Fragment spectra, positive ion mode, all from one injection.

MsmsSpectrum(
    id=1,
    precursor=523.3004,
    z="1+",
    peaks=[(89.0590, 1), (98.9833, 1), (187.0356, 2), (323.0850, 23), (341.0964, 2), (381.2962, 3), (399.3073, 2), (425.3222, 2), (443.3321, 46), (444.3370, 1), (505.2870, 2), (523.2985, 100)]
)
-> C23H49NaO9P+; most likely C23H49O9P as [M+Na]+. No structure assigned. Class: Organic phosphoric acids and derivatives. It comes off at 581 s.
Possible structures for C23H49O9P [M+Na]+ (probability): CCCCCCCCCCCCCOCCOCCOCCOCCOCCOP(=O)(O)O: 32% | CC(C)CCCCCCCCCCOCCOCCOCCOCCOCCOP(=O)(O)O (in silico): 5% | something else: 63%
Peak assignments: m/z 523.2985 C23H49NaO9P+ (precursor) | m/z 505.2870 C23H47NaO8P+ | m/z 443.3321 C23H48NaO6+ | m/z 381.2962 C21H42NaO4+ | m/z 341.0964 C10H23NaO9P+ | m/z 323.0850 C10H21NaO8P+

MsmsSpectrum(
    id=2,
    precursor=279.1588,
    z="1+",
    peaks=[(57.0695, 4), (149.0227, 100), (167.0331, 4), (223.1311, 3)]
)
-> Tentatively MEHP, CCCCC(CC)COC(=O)c1ccccc1C(=O)O (C16H22O4, [M+H]+). Class: Benzene and substituted derivatives. It comes off at 582 s.
Possible structures for C16H22O4 [M+H]+ (probability): MEHP, CCCCC(CC)COC(=O)c1ccccc1C(=O)O: 65% | Octyl hydrogen phthalate, CCCCCCCCOC(=O)c1ccccc1C(=O)O: 4% | something else: 31%
Peak assignments: m/z 149.0227 C8H5O3+ | m/z 57.0695 C4H9+

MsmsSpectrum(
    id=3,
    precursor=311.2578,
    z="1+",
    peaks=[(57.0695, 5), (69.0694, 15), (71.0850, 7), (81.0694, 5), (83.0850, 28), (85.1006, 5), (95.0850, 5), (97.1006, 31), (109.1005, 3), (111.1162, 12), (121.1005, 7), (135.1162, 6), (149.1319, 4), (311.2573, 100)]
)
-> C19H35O3+; most likely C19H36O4 as [M+H-H2O]+. No structure assigned. Class: Glycerolipids. It comes off at 582 s.
Peak assignments: m/z 311.2573 C19H35O3+ (precursor) | m/z 149.1319 C11H17+ | m/z 135.1162 C10H15+ | m/z 121.1005 C9H13+ | m/z 111.1162 C8H15+ | m/z 109.1005 C8H13+ | m/z 97.1006 C7H13+ | m/z 95.0850 C7H11+ | m/z 85.1006 C6H13+ | m/z 83.0850 C6H11+ | m/z 81.0694 C6H9+ | m/z 71.0850 C5H11+ | m/z 69.0694 C5H9+ | m/z 57.0695 C4H9+

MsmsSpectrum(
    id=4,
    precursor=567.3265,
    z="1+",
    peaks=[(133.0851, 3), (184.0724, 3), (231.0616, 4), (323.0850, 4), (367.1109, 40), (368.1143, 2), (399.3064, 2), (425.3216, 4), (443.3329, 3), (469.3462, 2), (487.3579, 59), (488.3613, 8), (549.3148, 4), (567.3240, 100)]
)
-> Tentative composition C25H53NaO10P+. It comes off at 584 s.
Possible structures for C25H53O10P [M+Na]+ (probability): CCCCCCCCCCCCCOCCOCCOCCOCCOCCOCCOP(=O)(O)O: 33% | CC(C)CCCCCCCCCCOCCOCCOCCOCCOCCOCCOP(=O)(O)O: 5% | something else: 62%
Peak assignments: m/z 567.3240 C25H53NaO10P+ (precursor) | m/z 549.3148 C25H51NaO9P+ | m/z 487.3579 C25H52NaO7+ | m/z 443.3329 C23H48NaO6+ | m/z 425.3216 C23H46NaO5+ | m/z 367.1109 C12H25NaO9P+ | m/z 323.0850 C10H21NaO8P+ | m/z 133.0851 C6H13O3+

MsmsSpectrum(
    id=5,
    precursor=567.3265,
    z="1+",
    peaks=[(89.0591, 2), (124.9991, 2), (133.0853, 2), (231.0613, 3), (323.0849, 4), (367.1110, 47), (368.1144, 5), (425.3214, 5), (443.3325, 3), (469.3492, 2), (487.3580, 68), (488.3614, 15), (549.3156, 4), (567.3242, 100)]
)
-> Tentative composition C25H53NaO10P+. It comes off at 591 s.
Possible structures for C25H53O10P [M+Na]+ (probability): CCCCCCCCCCCCCOCCOCCOCCOCCOCCOCCOP(=O)(O)O: 33% | CC(C)CCCCCCCCCCOCCOCCOCCOCCOCCOCCOP(=O)(O)O: 5% | something else: 62%
Peak assignments: m/z 567.3242 C25H53NaO10P+ (precursor) | m/z 487.3580 C25H52NaO7+ | m/z 425.3214 C23H46NaO5+ | m/z 367.1110 C12H25NaO9P+ | m/z 323.0849 C10H21NaO8P+

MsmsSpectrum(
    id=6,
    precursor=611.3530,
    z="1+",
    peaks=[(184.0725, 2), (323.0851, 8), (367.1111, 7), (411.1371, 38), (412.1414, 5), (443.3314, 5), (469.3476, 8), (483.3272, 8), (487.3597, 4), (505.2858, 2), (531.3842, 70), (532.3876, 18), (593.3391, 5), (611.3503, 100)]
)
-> Tentative composition C27H57NaO11P+. It comes off at 592 s.
Possible structures for C27H57O11P [M+Na]+ (probability): CCCCCCCCCCCCCOCCOCCOCCOCCOCCOCCOCCOP(=O)(O)O (in silico): 14% | something else: 86%
Peak assignments: m/z 611.3503 C27H57NaO11P+ (precursor) | m/z 593.3391 C27H55NaO10P+ | m/z 531.3842 C27H56NaO8+ | m/z 487.3597 C25H52NaO7+ | m/z 469.3476 C25H50NaO6+ | m/z 443.3314 C23H48NaO6+ | m/z 411.1371 C14H29NaO10P+ | m/z 367.1111 C12H25NaO9P+ | m/z 323.0851 C10H21NaO8P+

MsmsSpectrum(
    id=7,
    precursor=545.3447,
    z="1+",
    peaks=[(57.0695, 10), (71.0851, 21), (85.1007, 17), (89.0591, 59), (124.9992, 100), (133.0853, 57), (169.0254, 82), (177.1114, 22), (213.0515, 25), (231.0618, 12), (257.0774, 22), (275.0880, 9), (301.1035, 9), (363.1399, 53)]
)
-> Tentatively CCCCCCCCCCCCCOCCOCCOCCOCCOCCOCCOP(=O)(O)O or a related isomer (C25H53O10P, [M+H]+). Class: Organic phosphoric acids and derivatives. It comes off at 592 s.
Possible structures for C25H53O10P [M+H]+ (probability): CCCCCCCCCCCCCOCCOCCOCCOCCOCCOCCOP(=O)(O)O: 18% | CC(C)CCCCCCCCCCOCCOCCOCCOCCOCCOCCOP(=O)(O)O: 8% | something else: 74%
Peak assignments: m/z 363.1399 C12H28O10P+ | m/z 301.1035 C10H22O8P+ | m/z 275.0880 C8H20O8P+ | m/z 257.0774 C8H18O7P+ | m/z 231.0618 C6H16O7P+ | m/z 213.0515 C6H14O6P+ | m/z 177.1114 C8H17O4+ | m/z 169.0254 C4H10O5P+ | m/z 133.0853 C6H13O3+ | m/z 124.9992 C2H6O4P+ | m/z 89.0591 C4H9O2+ | m/z 85.1007 C6H13+ | m/z 71.0851 C5H11+ | m/z 57.0695 C4H9+

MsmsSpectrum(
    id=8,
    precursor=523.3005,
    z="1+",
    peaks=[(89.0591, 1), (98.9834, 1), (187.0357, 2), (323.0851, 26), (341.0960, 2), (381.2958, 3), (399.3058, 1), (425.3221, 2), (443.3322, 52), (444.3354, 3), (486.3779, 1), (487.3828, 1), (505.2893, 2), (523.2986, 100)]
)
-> C23H49NaO9P+; most likely C23H49O9P as [M+Na]+. No structure assigned. Class: Organic phosphoric acids and derivatives. It comes off at 593 s.
Possible structures for C23H49O9P [M+Na]+ (probability): CCCCCCCCCCCCCOCCOCCOCCOCCOCCOP(=O)(O)O: 32% | CC(C)CCCCCCCCCCOCCOCCOCCOCCOCCOP(=O)(O)O (in silico): 5% | something else: 63%
Peak assignments: m/z 523.2986 C23H49NaO9P+ (precursor) | m/z 443.3322 C23H48NaO6+ | m/z 381.2958 C21H42NaO4+ | m/z 341.0960 C10H23NaO9P+ | m/z 323.0851 C10H21NaO8P+

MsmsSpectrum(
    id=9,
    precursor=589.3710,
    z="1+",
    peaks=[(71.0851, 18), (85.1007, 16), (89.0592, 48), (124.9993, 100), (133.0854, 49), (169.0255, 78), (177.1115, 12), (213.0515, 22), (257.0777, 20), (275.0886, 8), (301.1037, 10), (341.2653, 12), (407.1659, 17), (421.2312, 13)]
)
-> C27H58O11P+; most likely C27H57O11P as [M+H]+. No structure assigned. It comes off at 594 s.
Possible structures for C27H57O11P [M+H]+ (probability): CCCCCCCCCCCCCOCCOCCOCCOCCOCCOCCOCCOP(=O)(O)O (in silico): 6% | CC(C)CCCCCCCCCCOCCOCCOCCOCCOCCOCCOCCOP(=O)(O)O (in silico): 4% | something else: 90%
Peak assignments: m/z 407.1659 C14H32O11P+ | m/z 301.1037 C10H22O8P+ | m/z 275.0886 C8H20O8P+ | m/z 257.0777 C8H18O7P+ | m/z 213.0515 C6H14O6P+ | m/z 177.1115 C8H17O4+ | m/z 169.0255 C4H10O5P+ | m/z 133.0854 C6H13O3+ | m/z 124.9993 C2H6O4P+ | m/z 89.0592 C4H9O2+ | m/z 85.1007 C6H13+ | m/z 71.0851 C5H11+

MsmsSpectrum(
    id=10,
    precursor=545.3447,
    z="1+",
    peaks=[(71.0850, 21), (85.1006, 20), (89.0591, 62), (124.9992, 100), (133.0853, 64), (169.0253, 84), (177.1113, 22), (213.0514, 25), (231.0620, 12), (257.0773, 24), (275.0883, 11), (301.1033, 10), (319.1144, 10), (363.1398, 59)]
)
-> Tentatively CCCCCCCCCCCCCOCCOCCOCCOCCOCCOCCOP(=O)(O)O or a related isomer (C25H53O10P, [M+H]+). Class: Organic phosphoric acids and derivatives. It comes off at 595 s.
Possible structures for C25H53O10P [M+H]+ (probability): CCCCCCCCCCCCCOCCOCCOCCOCCOCCOCCOP(=O)(O)O: 18% | CC(C)CCCCCCCCCCOCCOCCOCCOCCOCCOCCOP(=O)(O)O: 8% | something else: 74%
Peak assignments: m/z 363.1398 C12H28O10P+ | m/z 319.1144 C10H24O9P+ | m/z 301.1033 C10H22O8P+ | m/z 275.0883 C8H20O8P+ | m/z 257.0773 C8H18O7P+ | m/z 231.0620 C6H16O7P+ | m/z 213.0514 C6H14O6P+ | m/z 177.1113 C8H17O4+ | m/z 169.0253 C4H10O5P+ | m/z 133.0853 C6H13O3+ | m/z 124.9992 C2H6O4P+ | m/z 89.0591 C4H9O2+ | m/z 85.1006 C6H13+ | m/z 71.0850 C5H11+

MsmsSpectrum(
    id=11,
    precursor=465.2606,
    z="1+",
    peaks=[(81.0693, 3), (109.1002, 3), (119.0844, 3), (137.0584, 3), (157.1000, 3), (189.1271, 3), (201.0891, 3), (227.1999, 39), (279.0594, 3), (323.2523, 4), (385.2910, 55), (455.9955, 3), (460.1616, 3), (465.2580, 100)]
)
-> Tentative composition C22H42O8P+. Another ion of the same compound would help confirm this. It comes off at 597 s.

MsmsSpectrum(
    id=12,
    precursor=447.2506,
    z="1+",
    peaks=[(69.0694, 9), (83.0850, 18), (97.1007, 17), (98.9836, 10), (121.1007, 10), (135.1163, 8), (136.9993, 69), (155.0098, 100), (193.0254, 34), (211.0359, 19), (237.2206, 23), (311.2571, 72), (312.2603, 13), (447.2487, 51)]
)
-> Tentative composition C22H40O7P+. Class: Glycerophospholipids. It comes off at 597 s.
Peak assignments: m/z 447.2487 C22H40O7P+ (precursor) | m/z 311.2571 C19H35O3+ | m/z 237.2206 C16H29O+ | m/z 211.0359 C6H12O6P+ | m/z 193.0254 C6H10O5P+ | m/z 155.0098 C3H8O5P+ | m/z 136.9993 C3H6O4P+ | m/z 135.1163 C10H15+ | m/z 121.1007 C9H13+ | m/z 98.9836 H4O4P+ | m/z 97.1007 C7H13+ | m/z 83.0850 C6H11+ | m/z 69.0694 C5H9+

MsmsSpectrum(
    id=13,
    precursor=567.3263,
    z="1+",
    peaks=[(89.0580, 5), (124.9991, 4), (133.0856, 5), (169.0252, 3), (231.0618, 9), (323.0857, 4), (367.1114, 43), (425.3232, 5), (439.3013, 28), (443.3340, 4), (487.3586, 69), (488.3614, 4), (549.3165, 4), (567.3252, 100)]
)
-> Tentative composition C25H53NaO10P+. It comes off at 601 s.
Possible structures for C25H53O10P [M+Na]+ (probability): CCCCCCCCCCCCCOCCOCCOCCOCCOCCOCCOP(=O)(O)O: 33% | CC(C)CCCCCCCCCCOCCOCCOCCOCCOCCOCCOP(=O)(O)O: 5% | something else: 62%
Peak assignments: m/z 567.3252 C25H53NaO10P+ (precursor) | m/z 487.3586 C25H52NaO7+ | m/z 367.1114 C12H25NaO9P+ | m/z 323.0857 C10H21NaO8P+ | m/z 133.0856 C6H13O3+

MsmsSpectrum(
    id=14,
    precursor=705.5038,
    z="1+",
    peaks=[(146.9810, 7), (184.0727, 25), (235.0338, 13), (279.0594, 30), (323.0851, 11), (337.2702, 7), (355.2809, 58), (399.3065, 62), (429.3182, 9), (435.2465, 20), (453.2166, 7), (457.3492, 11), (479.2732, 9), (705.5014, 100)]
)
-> Formula candidates: C36H75NaO9P+ (91% of fragment height). It comes off at 614 s.

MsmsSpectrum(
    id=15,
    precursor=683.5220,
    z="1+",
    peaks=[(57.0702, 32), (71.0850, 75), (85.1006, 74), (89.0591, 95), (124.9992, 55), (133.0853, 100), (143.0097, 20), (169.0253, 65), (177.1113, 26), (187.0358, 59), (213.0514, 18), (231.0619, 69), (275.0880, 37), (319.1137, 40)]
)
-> Low-mass fragments fit 133.0853 C6H13O3+, 89.0591 C4H9O2+, 85.1006 C6H13+, 71.0850 C5H11+. Often a marker: 133.0853 (polyethylene glycol unit), 89.0591 (polyethylene glycol unit); isomers are possible. Formula candidates: C36H76O9P+ (91% of fragment height). It comes off at 626 s.

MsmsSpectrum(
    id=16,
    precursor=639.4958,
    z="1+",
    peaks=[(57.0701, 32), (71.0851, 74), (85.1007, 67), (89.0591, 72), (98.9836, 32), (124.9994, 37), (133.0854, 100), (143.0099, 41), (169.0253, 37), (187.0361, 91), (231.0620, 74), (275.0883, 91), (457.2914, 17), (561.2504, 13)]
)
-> C34H72O8P+; most likely C34H71O8P as [M+H]+. No structure assigned. It comes off at 626 s.
Possible structures for C34H71O8P [M+H]+ (probability): bis[2-(2-tridecoxyethoxy)ethyl] hydrogen phosphate, CCCCCCCCCCCCCOCCOCCOP(=O)(O)OCCOCCOCCCCCCCCCCCCC: 30% | CCCCCCCCCCCCCCCCCCCCCCCCCCOCCOCCOCCOCCOP(=O)(O)O (in silico): 3% | CCCCCCCCCCCCCOCCOCCOCCOCCOP(=O)(O)OCCCCCCCCCCCCC (in silico): 3% | something else: 64%
Peak assignments: m/z 457.2914 C21H46O8P+ | m/z 275.0883 C8H20O8P+ | m/z 231.0620 C6H16O7P+ | m/z 187.0361 C4H12O6P+ | m/z 169.0253 C4H10O5P+ | m/z 143.0099 C2H8O5P+ | m/z 124.9994 C2H6O4P+ | m/z 98.9836 H4O4P+ | m/z 85.1007 C6H13+ | m/z 71.0851 C5H11+ | m/z 57.0701 C4H9+

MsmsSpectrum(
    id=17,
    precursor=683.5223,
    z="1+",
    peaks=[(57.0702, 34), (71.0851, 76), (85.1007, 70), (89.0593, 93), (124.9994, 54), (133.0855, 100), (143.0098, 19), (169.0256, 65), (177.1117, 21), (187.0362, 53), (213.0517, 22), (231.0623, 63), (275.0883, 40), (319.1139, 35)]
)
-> Low-mass fragments fit 133.0855 C6H13O3+, 89.0593 C4H9O2+, 85.1007 C6H13+, 71.0851 C5H11+. Often a marker: 133.0855 (polyethylene glycol unit), 89.0593 (polyethylene glycol unit); isomers are possible. Formula candidates: C36H76O9P+ (91% of fragment height). It comes off at 628 s.

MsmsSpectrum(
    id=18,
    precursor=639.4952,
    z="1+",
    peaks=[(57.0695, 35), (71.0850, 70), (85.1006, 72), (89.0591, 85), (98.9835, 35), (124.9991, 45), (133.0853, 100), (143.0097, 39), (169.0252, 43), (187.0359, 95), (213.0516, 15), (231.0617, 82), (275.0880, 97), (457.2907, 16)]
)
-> C34H72O8P+; most likely C34H71O8P as [M+H]+. No structure assigned. Class: Organic phosphoric acids and derivatives. It comes off at 632 s.
Possible structures for C34H71O8P [M+H]+ (probability): bis[2-(2-tridecoxyethoxy)ethyl] hydrogen phosphate, CCCCCCCCCCCCCOCCOCCOP(=O)(O)OCCOCCOCCCCCCCCCCCCC: 30% | CCCCCCCCCCCCCCCCCCCCCCCCCCOCCOCCOCCOCCOP(=O)(O)O (in silico): 3% | CCCCCCCCCCCCCOCCOCCOCCOCCOP(=O)(O)OCCCCCCCCCCCCC (in silico): 3% | something else: 64%
Peak assignments: m/z 457.2907 C21H46O8P+ | m/z 275.0880 C8H20O8P+ | m/z 231.0617 C6H16O7P+ | m/z 213.0516 C6H14O6P+ | m/z 187.0359 C4H12O6P+ | m/z 169.0252 C4H10O5P+ | m/z 143.0097 C2H8O5P+ | m/z 124.9991 C2H6O4P+ | m/z 98.9835 H4O4P+ | m/z 85.1006 C6H13+ | m/z 71.0850 C5H11+ | m/z 57.0695 C4H9+

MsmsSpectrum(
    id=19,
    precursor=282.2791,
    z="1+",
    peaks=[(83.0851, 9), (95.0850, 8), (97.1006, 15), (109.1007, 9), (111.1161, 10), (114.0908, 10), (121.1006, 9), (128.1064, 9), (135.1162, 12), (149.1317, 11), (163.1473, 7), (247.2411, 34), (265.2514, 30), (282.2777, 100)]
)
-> A weak lead: FA 18:1 amide, C18H35NO, [M+H]+. It comes off at 635 s.
Peak assignments: m/z 282.2777 C18H36NO+ (precursor) | m/z 265.2514 C18H33O+ | m/z 247.2411 C18H31+ | m/z 149.1317 C11H17+ | m/z 135.1162 C10H15+ | m/z 128.1064 C7H14NO+ | m/z 121.1006 C9H13+ | m/z 114.0908 C6H12NO+ | m/z 111.1161 C8H15+ | m/z 109.1007 C8H13+ | m/z 97.1006 C7H13+ | m/z 95.0850 C7H11+ | m/z 83.0851 C6H11+

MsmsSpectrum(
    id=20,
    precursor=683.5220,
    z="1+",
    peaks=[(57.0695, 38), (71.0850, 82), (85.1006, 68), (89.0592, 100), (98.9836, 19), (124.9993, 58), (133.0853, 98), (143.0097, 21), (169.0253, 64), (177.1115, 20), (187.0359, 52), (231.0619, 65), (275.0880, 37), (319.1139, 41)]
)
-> Low-mass fragments fit 133.0853 C6H13O3+, 89.0592 C4H9O2+, 85.1006 C6H13+, 71.0850 C5H11+, 57.0695 C4H9+. Often a marker: 133.0853 (polyethylene glycol unit), 89.0592 (polyethylene glycol unit); isomers are possible. Formula candidates: C36H76O9P+ (100% of fragment height). It comes off at 638 s.

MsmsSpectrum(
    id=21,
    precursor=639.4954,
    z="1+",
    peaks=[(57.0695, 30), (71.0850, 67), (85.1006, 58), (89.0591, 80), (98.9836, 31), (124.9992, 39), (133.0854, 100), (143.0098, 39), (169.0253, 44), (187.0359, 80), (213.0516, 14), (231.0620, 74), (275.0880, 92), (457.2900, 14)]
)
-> C34H72O8P+; most likely C34H71O8P as [M+H]+. No structure assigned. Class: Organic phosphoric acids and derivatives. It comes off at 644 s.
Possible structures for C34H71O8P [M+H]+ (probability): bis[2-(2-tridecoxyethoxy)ethyl] hydrogen phosphate, CCCCCCCCCCCCCOCCOCCOP(=O)(O)OCCOCCOCCCCCCCCCCCCC: 30% | CCCCCCCCCCCCCCCCCCCCCCCCCCOCCOCCOCCOCCOP(=O)(O)O (in silico): 3% | CCCCCCCCCCCCCOCCOCCOCCOCCOP(=O)(O)OCCCCCCCCCCCCC (in silico): 3% | something else: 64%
Peak assignments: m/z 457.2900 C21H46O8P+ | m/z 275.0880 C8H20O8P+ | m/z 231.0620 C6H16O7P+ | m/z 213.0516 C6H14O6P+ | m/z 187.0359 C4H12O6P+ | m/z 169.0253 C4H10O5P+ | m/z 143.0098 C2H8O5P+ | m/z 124.9992 C2H6O4P+ | m/z 98.9836 H4O4P+ | m/z 85.1006 C6H13+ | m/z 71.0850 C5H11+ | m/z 57.0695 C4H9+

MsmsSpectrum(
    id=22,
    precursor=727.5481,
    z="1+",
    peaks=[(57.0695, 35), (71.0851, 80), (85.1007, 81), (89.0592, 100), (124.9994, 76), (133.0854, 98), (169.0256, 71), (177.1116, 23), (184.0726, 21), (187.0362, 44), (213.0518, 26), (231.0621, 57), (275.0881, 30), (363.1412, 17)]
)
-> Low-mass fragments fit 133.0854 C6H13O3+, 89.0592 C4H9O2+, 85.1007 C6H13+, 71.0851 C5H11+, 57.0695 C4H9+. Often a marker: 133.0854 (polyethylene glycol unit), 89.0592 (polyethylene glycol unit); isomers are possible. Formula candidates: C38H80O10P+ (100% of fragment height). It comes off at 645 s.

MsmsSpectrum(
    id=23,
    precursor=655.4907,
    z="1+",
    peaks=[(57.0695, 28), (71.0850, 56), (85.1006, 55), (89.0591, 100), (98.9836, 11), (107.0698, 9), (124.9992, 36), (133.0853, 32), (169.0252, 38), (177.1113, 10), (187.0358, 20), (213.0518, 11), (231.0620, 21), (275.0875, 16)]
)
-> Tentative composition C34H72O9P+. It comes off at 645 s.
Peak assignments: m/z 275.0875 C8H20O8P+ | m/z 231.0620 C6H16O7P+ | m/z 213.0518 C6H14O6P+ | m/z 187.0358 C4H12O6P+ | m/z 169.0252 C4H10O5P+ | m/z 124.9992 C2H6O4P+ | m/z 107.0698 C4H11O3+ | m/z 98.9836 H4O4P+ | m/z 85.1006 C6H13+ | m/z 71.0850 C5H11+ | m/z 57.0695 C4H9+

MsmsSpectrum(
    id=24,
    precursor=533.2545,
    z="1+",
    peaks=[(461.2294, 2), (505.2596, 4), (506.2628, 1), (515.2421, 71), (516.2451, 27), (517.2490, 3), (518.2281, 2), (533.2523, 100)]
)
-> Tentative composition C33H33N4O3+. It comes off at 647 s.
Peak assignments: m/z 533.2523 C33H33N4O3+ (precursor) | m/z 515.2421 C33H31N4O2+

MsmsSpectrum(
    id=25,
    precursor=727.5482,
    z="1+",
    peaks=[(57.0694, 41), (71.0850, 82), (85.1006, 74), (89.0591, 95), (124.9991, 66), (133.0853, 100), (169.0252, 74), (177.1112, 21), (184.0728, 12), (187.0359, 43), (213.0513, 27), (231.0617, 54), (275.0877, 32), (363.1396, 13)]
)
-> Low-mass fragments fit 133.0853 C6H13O3+, 89.0591 C4H9O2+, 85.1006 C6H13+, 71.0850 C5H11+, 57.0694 C4H9+. Often a marker: 133.0853 (polyethylene glycol unit), 89.0591 (polyethylene glycol unit); isomers are possible. Formula candidates: C38H80O10P+ (97% of fragment height). It comes off at 647 s.

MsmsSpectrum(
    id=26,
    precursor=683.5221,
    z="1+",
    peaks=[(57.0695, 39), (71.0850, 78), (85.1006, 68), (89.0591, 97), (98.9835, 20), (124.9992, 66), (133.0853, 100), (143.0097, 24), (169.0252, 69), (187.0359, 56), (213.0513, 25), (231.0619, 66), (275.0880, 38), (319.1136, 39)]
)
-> Low-mass fragments fit 133.0853 C6H13O3+, 89.0591 C4H9O2+, 85.1006 C6H13+, 71.0850 C5H11+, 57.0695 C4H9+. Often a marker: 133.0853 (polyethylene glycol unit), 89.0591 (polyethylene glycol unit); isomers are possible. Formula candidates: C36H76O9P+ (98% of fragment height). It comes off at 652 s.

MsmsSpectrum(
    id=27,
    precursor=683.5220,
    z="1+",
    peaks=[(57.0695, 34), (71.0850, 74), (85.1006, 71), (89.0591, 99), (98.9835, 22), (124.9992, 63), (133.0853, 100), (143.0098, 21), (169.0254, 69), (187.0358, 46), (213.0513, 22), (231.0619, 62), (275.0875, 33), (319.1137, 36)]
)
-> Low-mass fragments fit 133.0853 C6H13O3+, 89.0591 C4H9O2+, 85.1006 C6H13+, 71.0850 C5H11+, 57.0695 C4H9+. Often a marker: 133.0853 (polyethylene glycol unit), 89.0591 (polyethylene glycol unit); isomers are possible. Formula candidates: C36H76O9P+ (100% of fragment height). It comes off at 654 s.

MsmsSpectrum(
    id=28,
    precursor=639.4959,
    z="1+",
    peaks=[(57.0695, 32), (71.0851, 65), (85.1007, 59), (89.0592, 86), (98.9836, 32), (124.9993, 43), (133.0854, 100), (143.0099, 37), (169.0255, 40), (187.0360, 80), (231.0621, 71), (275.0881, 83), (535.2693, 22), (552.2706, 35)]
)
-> C34H72O8P+; most likely C34H71O8P as [M+H]+. No structure assigned. It comes off at 654 s.
Possible structures for C34H71O8P [M+H]+ (probability): bis[2-(2-tridecoxyethoxy)ethyl] hydrogen phosphate, CCCCCCCCCCCCCOCCOCCOP(=O)(O)OCCOCCOCCCCCCCCCCCCC: 30% | CCCCCCCCCCCCCCCCCCCCCCCCCCOCCOCCOCCOCCOP(=O)(O)O (in silico): 3% | CCCCCCCCCCCCCOCCOCCOCCOCCOP(=O)(O)OCCCCCCCCCCCCC (in silico): 3% | something else: 64%
Peak assignments: m/z 275.0881 C8H20O8P+ | m/z 231.0621 C6H16O7P+ | m/z 187.0360 C4H12O6P+ | m/z 169.0255 C4H10O5P+ | m/z 143.0099 C2H8O5P+ | m/z 124.9993 C2H6O4P+ | m/z 98.9836 H4O4P+ | m/z 85.1007 C6H13+ | m/z 71.0851 C5H11+ | m/z 57.0695 C4H9+

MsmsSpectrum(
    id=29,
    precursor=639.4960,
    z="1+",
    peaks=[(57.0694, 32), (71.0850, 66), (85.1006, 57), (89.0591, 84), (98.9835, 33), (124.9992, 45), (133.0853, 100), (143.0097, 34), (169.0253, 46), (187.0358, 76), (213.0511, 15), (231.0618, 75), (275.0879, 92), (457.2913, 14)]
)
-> C34H72O8P+; most likely C34H71O8P as [M+H]+. No structure assigned. Class: Organic phosphoric acids and derivatives. It comes off at 656 s.
Possible structures for C34H71O8P [M+H]+ (probability): bis[2-(2-tridecoxyethoxy)ethyl] hydrogen phosphate, CCCCCCCCCCCCCOCCOCCOP(=O)(O)OCCOCCOCCCCCCCCCCCCC: 30% | CCCCCCCCCCCCCCCCCCCCCCCCCCOCCOCCOCCOCCOP(=O)(O)O (in silico): 3% | CCCCCCCCCCCCCOCCOCCOCCOCCOP(=O)(O)OCCCCCCCCCCCCC (in silico): 3% | something else: 64%
Peak assignments: m/z 457.2913 C21H46O8P+ | m/z 275.0879 C8H20O8P+ | m/z 231.0618 C6H16O7P+ | m/z 213.0511 C6H14O6P+ | m/z 187.0358 C4H12O6P+ | m/z 169.0253 C4H10O5P+ | m/z 143.0097 C2H8O5P+ | m/z 124.9992 C2H6O4P+ | m/z 98.9835 H4O4P+ | m/z 85.1006 C6H13+ | m/z 71.0850 C5H11+ | m/z 57.0694 C4H9+

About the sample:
Source given for the study: environmental samples
MS platform: LTQ Orbitrap Elite
Material: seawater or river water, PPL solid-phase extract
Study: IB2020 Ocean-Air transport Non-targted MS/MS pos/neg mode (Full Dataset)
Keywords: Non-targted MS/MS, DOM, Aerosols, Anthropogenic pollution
